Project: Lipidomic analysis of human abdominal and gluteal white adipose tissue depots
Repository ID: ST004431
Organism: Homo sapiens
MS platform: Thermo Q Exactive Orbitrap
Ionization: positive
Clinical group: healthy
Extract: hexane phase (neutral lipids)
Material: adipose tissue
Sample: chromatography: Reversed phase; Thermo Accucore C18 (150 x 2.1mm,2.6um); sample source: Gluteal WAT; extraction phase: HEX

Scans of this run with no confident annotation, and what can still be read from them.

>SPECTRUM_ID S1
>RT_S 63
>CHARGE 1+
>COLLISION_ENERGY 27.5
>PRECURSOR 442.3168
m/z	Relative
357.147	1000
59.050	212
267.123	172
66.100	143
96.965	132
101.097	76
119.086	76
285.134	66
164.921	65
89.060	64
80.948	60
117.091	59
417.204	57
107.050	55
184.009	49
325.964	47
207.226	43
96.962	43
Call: Tentative composition C24H44NO6+. Another ion of the same compound would help confirm this. Some main peaks are unassigned, so the spectrum may be mixed.

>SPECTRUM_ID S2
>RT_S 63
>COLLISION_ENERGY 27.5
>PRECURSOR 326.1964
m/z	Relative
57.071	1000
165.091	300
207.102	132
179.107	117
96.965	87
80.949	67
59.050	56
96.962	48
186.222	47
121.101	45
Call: C17H28NO5+; most likely C17H24O5 as [M+NH4]+. No structure assigned. The spectrum may be mixed.
Assigned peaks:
m/z 57.071 C4H9+
m/z 59.050 C3H7O+
m/z 165.091 C10H13O2+
m/z 179.107 C11H15O2+
m/z 207.102 C12H15O3+

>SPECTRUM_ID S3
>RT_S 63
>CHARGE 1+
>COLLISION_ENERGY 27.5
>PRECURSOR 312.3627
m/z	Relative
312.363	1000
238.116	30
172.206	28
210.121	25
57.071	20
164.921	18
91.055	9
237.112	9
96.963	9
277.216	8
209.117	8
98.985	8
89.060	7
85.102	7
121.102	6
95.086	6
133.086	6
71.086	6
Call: Tentative composition C21H46N+.
